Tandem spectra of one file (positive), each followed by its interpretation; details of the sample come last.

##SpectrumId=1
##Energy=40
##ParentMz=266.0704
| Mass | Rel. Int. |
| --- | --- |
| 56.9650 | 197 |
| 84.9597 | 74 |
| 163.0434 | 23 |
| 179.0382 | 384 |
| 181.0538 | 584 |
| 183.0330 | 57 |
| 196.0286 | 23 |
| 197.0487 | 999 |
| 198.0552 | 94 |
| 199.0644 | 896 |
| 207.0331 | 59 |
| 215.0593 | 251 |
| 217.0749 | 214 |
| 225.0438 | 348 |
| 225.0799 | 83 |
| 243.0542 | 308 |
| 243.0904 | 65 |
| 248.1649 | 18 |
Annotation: Probably not a sample metabolite as such: calcium adduct ion, CaC11H16NO4+.

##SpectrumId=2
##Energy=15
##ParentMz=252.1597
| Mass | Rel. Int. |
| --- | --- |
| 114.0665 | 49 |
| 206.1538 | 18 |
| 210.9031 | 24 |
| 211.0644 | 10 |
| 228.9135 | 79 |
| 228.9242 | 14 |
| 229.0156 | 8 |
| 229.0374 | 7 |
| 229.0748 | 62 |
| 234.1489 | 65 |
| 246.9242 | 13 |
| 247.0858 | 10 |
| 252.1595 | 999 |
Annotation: The ion is C14H22NO3+. This scan alone may not settle the call.

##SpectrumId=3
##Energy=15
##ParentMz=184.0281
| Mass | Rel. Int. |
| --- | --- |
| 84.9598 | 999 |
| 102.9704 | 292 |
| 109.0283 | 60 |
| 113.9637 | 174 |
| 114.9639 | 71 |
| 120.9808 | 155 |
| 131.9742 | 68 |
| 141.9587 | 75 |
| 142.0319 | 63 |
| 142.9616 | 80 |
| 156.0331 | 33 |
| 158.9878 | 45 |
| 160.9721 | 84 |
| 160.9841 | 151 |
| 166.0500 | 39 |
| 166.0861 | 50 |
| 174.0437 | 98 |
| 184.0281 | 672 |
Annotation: Likely inorganic or metal-containing ion.

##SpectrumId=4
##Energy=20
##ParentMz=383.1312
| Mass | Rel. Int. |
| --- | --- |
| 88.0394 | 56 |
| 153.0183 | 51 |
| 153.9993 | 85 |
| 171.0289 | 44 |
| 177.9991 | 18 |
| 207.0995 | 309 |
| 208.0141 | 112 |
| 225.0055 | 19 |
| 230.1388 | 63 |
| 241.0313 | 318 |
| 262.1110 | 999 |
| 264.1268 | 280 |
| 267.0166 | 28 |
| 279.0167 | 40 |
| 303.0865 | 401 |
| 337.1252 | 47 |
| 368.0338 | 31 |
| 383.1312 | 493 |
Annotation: Losses from the precursor: C6H8O6 to 207.0995. Fragments with one fitting formula: 88.0394 C3H6NO2+.

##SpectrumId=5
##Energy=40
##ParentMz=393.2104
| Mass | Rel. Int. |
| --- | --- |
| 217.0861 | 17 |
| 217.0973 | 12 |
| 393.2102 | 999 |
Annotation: The ion is C16H34NaO9+. This ion alone may not settle the call.

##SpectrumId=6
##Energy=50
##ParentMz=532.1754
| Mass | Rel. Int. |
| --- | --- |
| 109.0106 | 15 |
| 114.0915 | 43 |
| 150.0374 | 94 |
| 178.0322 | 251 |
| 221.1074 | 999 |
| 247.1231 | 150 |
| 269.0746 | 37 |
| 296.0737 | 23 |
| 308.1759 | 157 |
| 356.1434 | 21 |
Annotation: C25H30N3O8S+; most likely C25H29N3O8S as [M+H]+. No structure assigned.
Chance of each structure for C25H29N3O8S [M+H]+: 0.13 O=C(O)C1OC(OCCN2CCN(C3=Nc4ccccc4[S+]([O-])c4ccccc43)CC2)C(O)C(O)C1O (in silico); 0.87 not listed
Peaks: 308.1759 C19H22N3O+; 247.1231 C17H15N2+; 221.1074 C15H13N2+; 178.0322 C9H8NOS+; 150.0374 C8H8NS+; 114.0915 C6H12NO+

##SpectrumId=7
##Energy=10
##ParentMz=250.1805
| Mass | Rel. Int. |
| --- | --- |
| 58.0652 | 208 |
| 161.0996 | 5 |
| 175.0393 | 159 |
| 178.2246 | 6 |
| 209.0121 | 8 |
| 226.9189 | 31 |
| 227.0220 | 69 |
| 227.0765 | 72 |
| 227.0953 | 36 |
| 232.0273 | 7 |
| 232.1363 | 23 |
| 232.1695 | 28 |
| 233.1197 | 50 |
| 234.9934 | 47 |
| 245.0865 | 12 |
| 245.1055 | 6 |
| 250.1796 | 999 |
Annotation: C15H24NO2+; most likely C15H23NO2 as [M+H]+. No structure assigned.

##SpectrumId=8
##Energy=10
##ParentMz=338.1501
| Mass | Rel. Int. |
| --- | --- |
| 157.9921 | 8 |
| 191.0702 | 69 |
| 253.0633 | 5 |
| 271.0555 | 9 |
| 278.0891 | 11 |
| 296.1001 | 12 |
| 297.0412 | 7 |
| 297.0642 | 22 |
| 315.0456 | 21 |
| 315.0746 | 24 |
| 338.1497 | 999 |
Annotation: Best ion formula, uncertain: C19H20N3O3+. This scan alone may not settle the call.

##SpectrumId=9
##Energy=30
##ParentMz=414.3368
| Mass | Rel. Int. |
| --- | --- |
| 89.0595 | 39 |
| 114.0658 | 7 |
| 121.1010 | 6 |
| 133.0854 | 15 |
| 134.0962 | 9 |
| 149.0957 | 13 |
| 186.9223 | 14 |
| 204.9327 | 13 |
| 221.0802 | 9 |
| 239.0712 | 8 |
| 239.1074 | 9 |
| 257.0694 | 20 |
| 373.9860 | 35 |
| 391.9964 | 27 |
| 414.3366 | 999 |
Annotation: Fragments with one fitting formula: 134.0962 C9H12N+, 121.1010 C9H13+, 89.0595 C4H9O2+.

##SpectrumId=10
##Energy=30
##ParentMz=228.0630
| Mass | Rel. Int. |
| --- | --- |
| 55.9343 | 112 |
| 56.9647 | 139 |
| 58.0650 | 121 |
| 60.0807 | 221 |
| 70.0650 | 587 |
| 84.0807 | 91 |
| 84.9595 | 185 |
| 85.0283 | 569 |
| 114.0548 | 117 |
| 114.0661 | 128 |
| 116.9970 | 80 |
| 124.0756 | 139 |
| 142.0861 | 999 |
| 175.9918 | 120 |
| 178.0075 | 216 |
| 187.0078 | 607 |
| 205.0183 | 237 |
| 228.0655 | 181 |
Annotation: Fragments with one fitting formula: 124.0756 C7H10NO+, 114.0661 C4H8N3O+, 114.0548 C5H8NO2+, 85.0283 C4H5O2+, 84.0807 C5H10N+, 70.0650 C4H8N+, 60.0807 C3H10N+, 58.0650 C3H8N+.

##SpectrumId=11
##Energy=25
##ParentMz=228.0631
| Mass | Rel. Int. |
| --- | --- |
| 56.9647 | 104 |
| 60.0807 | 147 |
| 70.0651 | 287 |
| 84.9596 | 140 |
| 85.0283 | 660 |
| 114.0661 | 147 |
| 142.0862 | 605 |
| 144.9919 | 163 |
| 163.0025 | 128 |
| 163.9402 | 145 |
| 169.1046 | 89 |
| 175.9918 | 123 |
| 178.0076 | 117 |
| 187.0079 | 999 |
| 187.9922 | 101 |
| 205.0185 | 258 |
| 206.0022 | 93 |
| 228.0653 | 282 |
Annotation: Fragments with one fitting formula: 114.0661 C4H8N3O+, 85.0283 C4H5O2+, 70.0651 C4H8N+, 60.0807 C3H10N+.

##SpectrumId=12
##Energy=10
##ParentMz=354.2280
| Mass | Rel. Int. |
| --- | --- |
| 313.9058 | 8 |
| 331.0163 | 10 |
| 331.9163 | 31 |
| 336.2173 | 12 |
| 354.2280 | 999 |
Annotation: The ion is C19H32NO5+. This scan alone may not settle the call.

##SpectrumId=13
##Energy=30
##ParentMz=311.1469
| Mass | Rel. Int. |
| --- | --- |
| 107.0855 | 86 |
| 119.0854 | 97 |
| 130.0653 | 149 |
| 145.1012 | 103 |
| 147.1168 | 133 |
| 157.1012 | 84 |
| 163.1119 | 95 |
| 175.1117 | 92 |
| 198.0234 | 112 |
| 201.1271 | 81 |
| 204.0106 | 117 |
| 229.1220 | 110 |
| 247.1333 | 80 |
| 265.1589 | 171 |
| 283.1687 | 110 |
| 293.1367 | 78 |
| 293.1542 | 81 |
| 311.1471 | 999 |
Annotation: Losses from the precursor: H2O to 293.1367. Fragments with one fitting formula: 157.1012 C12H13+, 147.1168 C11H15+, 145.1012 C11H13+, 130.0653 C9H8N+, 119.0854 C9H11+, 107.0855 C8H11+.

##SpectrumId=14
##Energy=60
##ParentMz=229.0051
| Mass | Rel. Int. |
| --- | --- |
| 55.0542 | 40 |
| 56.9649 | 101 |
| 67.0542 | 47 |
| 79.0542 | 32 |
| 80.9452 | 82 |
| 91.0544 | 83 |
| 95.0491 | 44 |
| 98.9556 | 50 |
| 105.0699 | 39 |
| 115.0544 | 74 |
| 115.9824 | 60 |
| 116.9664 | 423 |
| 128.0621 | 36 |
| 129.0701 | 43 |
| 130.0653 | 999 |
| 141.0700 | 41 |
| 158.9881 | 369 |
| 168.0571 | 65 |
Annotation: Unassigned.

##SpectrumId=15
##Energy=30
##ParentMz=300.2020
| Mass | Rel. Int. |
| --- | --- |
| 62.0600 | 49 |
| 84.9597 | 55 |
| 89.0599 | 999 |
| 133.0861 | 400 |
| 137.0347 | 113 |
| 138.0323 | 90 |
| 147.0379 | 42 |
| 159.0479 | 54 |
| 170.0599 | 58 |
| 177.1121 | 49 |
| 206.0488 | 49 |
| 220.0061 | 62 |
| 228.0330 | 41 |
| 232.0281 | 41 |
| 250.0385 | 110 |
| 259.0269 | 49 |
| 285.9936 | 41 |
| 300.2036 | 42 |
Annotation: Best ion formula, uncertain: C12H30NO7+.
Chance of each structure for C12H26O7 [M+NH4]+: 0.30 Hexaethylene glycol, OCCOCCOCCOCCOCCOCCO; 0.70 not listed
Peaks: 300.2036 C12H30NO7+ (precursor); 133.0861 C6H13O3+; 89.0599 C4H9O2+; 62.0600 C2H8NO+

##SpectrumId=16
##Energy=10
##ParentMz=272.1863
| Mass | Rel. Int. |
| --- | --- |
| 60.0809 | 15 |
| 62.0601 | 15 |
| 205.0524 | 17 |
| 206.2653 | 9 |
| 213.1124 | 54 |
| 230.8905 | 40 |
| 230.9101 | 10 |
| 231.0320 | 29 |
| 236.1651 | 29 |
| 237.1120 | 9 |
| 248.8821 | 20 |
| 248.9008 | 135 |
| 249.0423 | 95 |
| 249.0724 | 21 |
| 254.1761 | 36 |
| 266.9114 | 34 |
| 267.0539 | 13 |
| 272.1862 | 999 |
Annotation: The ion is C14H26NO4+. This scan alone may not settle the call.

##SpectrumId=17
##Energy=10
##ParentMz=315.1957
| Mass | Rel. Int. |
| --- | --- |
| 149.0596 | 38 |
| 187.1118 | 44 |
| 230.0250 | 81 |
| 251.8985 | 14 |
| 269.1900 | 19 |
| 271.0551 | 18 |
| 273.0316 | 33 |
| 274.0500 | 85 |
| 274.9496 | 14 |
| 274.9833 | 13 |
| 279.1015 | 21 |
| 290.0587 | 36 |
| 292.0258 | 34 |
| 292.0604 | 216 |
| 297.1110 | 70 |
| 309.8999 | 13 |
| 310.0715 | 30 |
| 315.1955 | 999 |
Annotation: The ion is C20H27O3+. This scan alone may not settle the call.

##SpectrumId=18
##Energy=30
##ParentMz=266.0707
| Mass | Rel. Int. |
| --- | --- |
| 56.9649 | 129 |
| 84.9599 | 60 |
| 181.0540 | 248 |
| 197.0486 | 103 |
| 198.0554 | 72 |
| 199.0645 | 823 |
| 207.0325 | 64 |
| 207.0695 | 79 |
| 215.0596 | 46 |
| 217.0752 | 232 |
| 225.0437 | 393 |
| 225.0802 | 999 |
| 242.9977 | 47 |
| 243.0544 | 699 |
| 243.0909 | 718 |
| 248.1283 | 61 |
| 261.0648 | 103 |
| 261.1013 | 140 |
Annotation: Probably not a sample metabolite as such: calcium adduct ion, CaC11H16NO4+. This scan alone may not settle the call.

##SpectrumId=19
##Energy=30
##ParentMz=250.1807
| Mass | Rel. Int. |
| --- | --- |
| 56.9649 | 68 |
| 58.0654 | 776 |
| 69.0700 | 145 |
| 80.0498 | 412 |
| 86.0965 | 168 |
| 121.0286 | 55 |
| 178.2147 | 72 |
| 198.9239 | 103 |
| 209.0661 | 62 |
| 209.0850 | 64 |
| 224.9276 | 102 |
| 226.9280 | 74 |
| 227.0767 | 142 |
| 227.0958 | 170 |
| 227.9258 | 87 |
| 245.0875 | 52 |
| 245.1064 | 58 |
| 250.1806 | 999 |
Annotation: C15H24NO2+; most likely C15H23NO2 as [M+H]+. No structure assigned.
Chance of each structure for C15H23NO2 [M+H]+: 0.32 N,O-Desmethyltramadol, CN(C)CC1CCCCC1(O)c1cccc(O)c1; 0.68 not listed
Peaks: 250.1806 C15H24NO2+ (precursor); 121.0286 C7H5O2+; 86.0965 C5H12N+; 80.0498 C5H6N+; 69.0700 C5H9+; 58.0654 C3H8N+

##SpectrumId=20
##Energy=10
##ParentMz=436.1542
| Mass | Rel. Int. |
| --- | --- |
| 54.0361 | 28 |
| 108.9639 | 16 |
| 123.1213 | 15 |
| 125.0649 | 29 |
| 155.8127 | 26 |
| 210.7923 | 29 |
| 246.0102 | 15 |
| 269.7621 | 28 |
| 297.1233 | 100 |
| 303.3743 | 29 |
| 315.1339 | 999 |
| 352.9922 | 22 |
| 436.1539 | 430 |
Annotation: Tentative formulas, best first: C20H26N3O6S+ (score 0.52, explains 50%). If right, neutral C20H25N3O6S, [M+H]+. Under C20H26N3O6S+: peaks explained: 315.1339 C17H19N2O4+, 297.1233 C17H17N2O3+.

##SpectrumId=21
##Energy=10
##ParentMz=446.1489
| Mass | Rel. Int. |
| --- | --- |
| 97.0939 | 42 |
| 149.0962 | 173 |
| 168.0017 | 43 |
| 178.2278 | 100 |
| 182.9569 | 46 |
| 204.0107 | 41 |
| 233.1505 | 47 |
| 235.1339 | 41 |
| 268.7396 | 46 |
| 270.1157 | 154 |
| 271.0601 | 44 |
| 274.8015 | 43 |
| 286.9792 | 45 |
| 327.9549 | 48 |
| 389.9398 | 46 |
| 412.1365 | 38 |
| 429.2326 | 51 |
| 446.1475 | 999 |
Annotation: Losses from the precursor: C6H8O6 to 270.1157. Fragments with one fitting formula: 149.0962 C10H13O+.

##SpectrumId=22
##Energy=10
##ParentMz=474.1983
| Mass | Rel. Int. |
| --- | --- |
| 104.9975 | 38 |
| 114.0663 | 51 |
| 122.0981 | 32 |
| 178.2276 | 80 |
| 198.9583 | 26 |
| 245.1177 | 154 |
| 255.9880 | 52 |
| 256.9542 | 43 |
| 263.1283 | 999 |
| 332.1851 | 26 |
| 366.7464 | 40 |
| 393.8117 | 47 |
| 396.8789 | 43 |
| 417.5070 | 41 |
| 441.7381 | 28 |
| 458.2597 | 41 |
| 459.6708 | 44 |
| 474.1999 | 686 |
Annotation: Best ion formula, uncertain: C21H32NO11+. This scan alone may not settle the call.
Peaks: 474.1999 C21H32NO11+ (precursor); 263.1283 C15H19O4+; 245.1177 C15H17O3+

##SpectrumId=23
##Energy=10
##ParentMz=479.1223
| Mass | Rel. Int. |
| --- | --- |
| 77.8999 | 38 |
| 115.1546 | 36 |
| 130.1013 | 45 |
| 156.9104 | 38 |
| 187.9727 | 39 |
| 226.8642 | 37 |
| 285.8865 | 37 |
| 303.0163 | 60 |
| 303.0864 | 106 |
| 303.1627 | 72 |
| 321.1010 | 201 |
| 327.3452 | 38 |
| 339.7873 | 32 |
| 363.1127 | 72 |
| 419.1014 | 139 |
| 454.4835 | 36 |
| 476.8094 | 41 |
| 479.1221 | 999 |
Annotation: Losses from the precursor: C2H4O2 to 419.1014. Tentative formulas, best first: C22H24ClN2O8+ (score 0.09, explains 44%).

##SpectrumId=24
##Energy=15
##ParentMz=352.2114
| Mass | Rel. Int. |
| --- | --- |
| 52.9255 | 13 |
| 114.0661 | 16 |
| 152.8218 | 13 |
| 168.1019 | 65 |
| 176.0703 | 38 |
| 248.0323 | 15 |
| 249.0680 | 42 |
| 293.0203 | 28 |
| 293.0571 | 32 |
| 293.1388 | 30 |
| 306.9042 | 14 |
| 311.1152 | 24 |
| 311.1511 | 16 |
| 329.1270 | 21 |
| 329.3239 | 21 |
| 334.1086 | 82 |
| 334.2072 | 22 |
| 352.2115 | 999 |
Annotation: Best ion formula, uncertain: C19H30NO5+. This scan alone may not settle the call.

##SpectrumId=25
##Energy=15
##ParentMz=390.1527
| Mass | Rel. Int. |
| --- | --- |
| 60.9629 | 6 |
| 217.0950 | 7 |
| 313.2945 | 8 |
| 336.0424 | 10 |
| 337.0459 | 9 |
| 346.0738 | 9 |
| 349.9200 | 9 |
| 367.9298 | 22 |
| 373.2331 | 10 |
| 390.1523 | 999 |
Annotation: The ion is C18H25NNaO7+. This ion alone may not settle the call.

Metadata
Source given for the study: Homo sapiens
Data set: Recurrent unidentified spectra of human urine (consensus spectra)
